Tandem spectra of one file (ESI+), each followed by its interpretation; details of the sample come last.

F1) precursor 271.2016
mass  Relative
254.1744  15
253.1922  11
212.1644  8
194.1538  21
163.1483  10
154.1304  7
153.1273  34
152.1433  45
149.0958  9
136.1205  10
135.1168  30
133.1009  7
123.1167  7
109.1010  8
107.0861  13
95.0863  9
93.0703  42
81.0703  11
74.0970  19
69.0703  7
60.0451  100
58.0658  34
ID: Best ion formula, uncertain: C14H27N2O3+. Another ion of the same compound would help confirm this. tR 100 s.
Fragment ions: 254.1744 C14H24NO3+ loss of NH3 | 253.1922 C14H25N2O2+ loss of H2O | 212.1644 C12H22NO2+ loss of C2H5NO | 194.1538 C12H20NO+ loss of C2H7NO2 | 163.1483 C12H19+ loss of C2H8N2O3 | 153.1273 C10H17O+ loss of C4H10N2O2 | 152.1433 C10H18N+ loss of C4H9NO3 | 149.0958 C10H13O+ loss of C4H14N2O2 | 109.1010 C8H13+ loss of C6H14N2O3 | 107.0861 C8H11+ loss of C6H16N2O3 | 95.0863 C7H11+ loss of C7H16N2O3 | 93.0703 C7H9+ loss of C7H18N2O3 | 81.0703 C6H9+ loss of C8H18N2O3 | 74.0970 C4H12N+ loss of C10H15NO3 | 69.0703 C5H9+ | 60.0451 C2H6NO+ | 58.0658 C3H8N+

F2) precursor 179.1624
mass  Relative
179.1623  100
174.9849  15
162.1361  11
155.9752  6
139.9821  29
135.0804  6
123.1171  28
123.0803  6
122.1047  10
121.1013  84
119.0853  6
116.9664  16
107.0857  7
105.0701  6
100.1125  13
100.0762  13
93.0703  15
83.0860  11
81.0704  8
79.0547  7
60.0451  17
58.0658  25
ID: Best ion formula, uncertain: C12H20N+. The selected precursor is its M+1 isotope peak. tR 94 s.

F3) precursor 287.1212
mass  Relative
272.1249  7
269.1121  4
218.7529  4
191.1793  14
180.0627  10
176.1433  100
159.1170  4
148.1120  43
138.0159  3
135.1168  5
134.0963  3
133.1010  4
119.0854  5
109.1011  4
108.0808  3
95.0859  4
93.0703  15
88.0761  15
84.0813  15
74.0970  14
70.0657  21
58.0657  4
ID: Ranked ion formulas (unconfirmed): C16H19N2OS+, score 0.90. The first would be C16H18N2OS as [M+H]+. If C16H19N2OS+: assigned ions: 148.1120 C10H14N+, 119.0854 C9H11+, 109.1011 C8H13+, 95.0859 C7H11+, 93.0703 C7H9+, 88.0761 C4H10NO+, 84.0813 C5H10N+, 74.0970 C4H12N+, 70.0657 C4H8N+. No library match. tR 92 s.

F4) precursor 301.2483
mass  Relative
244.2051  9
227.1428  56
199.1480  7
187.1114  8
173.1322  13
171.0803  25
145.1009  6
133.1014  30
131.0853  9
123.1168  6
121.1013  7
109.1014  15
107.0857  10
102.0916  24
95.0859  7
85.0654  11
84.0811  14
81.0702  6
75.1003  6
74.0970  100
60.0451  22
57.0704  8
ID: Fragments with one fitting formula: 109.1014 C8H13+, 102.0916 C5H12NO+, 95.0859 C7H11+, 84.0811 C5H10N+, 81.0702 C6H9+. Formula: undetermined. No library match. tR 90 s.

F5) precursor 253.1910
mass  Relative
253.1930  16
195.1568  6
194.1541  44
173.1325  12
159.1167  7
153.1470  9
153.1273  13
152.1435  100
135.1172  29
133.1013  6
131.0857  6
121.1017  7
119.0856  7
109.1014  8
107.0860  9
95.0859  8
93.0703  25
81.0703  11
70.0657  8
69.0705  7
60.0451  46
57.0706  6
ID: Best ion formula, uncertain: C14H25N2O2+. The call may need more than this one scan. tR 93 s.
Fragment ions: 253.1930 precursor | 194.1541 C12H20NO+ loss of C2H5NO | 153.1273 C10H17O+ loss of C4H8N2O | 152.1435 C10H18N+ loss of C4H7NO2 | 119.0856 C9H11+ loss of C5H14N2O2 | 109.1014 C8H13+ loss of C6H12N2O2 | 107.0860 C8H11+ loss of C6H14N2O2 | 95.0859 C7H11+ loss of C7H14N2O2 | 93.0703 C7H9+ loss of C7H16N2O2 | 81.0703 C6H9+ loss of C8H16N2O2 | 70.0657 C4H8N+ loss of C10H17NO2 | 69.0705 C5H9+ loss of C9H16N2O2 | 60.0451 C2H6NO+ loss of C12H19NO | 57.0706 C4H9+ loss of C10H16N2O2
Chance of each structure for C14H24N2O2 [M+H]+: CC1CC(=O)N(C2CC(C)(C)NC(C)(C)C2)C1=O (15%) | 1-(2,2,6,6-tetramethylpiperidin-4-yl)piperidine-2,6-dione, CC1(C)CC(N2C(=O)CCCC2=O)CC(C)(C)N1 (13%) | something else (72%)

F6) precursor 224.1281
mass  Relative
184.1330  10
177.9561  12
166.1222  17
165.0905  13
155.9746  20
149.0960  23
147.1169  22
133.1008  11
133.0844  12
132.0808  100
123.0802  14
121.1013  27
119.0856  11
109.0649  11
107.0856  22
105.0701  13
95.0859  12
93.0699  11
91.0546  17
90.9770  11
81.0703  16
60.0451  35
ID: Best ion formula, uncertain: C12H18NO3+. tR 93 s.
Fragment ions: 166.1222 C10H16NO+ loss of C2H2O2 | 165.0905 C10H13O2+ loss of C2H5NO | 149.0960 C10H13O+ loss of C2H5NO2 | 123.0802 C8H11O+ loss of C4H7NO2 | 119.0856 C9H11+ loss of C3H7NO3 | 109.0649 C7H9O+ loss of C5H9NO2 | 107.0856 C8H11+ loss of C4H7NO3 | 105.0701 C8H9+ loss of C4H9NO3 | 95.0859 C7H11+ loss of C5H7NO3 | 93.0699 C7H9+ loss of C5H9NO3 | 91.0546 C7H7+ loss of C5H11NO3 | 81.0703 C6H9+ loss of C6H9NO3

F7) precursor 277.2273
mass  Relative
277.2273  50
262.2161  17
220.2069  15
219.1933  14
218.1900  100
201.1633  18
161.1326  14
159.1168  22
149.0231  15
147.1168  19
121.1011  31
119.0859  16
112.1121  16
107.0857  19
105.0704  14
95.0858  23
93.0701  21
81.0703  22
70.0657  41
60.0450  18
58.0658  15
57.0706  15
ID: Ranked ion formulas (unconfirmed): C17H29N2O+, score 0.58. The first would be C17H28N2O as [M+H]+. If C17H29N2O+: fragments: 220.2069 C15H26N+, 218.1900 C15H24N+, 201.1633 C15H21+, 119.0859 C9H11+, 112.1121 C7H14N+, 107.0857 C8H11+, 105.0704 C8H9+, 95.0858 C7H11+, 93.0701 C7H9+, 81.0703 C6H9+, 70.0657 C4H8N+, 60.0450 C2H6NO+, 58.0658 C3H8N+, 57.0706 C4H9+. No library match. tR 94 s.

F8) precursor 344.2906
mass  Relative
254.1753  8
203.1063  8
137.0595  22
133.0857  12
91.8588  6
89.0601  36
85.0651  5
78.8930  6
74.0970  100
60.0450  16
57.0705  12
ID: Fragments with one fitting formula: 89.0601 C4H9O2+. Often a marker: 89.0601 (polyethylene glycol unit); isomers are possible. Formula: undetermined. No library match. tR 101 s.

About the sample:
Source given for the study: environmental samples
MS platform: Q Exactive HF
Preparation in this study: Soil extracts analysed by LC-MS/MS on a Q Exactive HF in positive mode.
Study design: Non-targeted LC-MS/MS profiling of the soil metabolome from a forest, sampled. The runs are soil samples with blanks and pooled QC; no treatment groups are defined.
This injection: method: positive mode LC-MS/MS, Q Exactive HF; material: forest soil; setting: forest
Dataset: Tuebingen Forest Soil Meta-Metabolome
Accession: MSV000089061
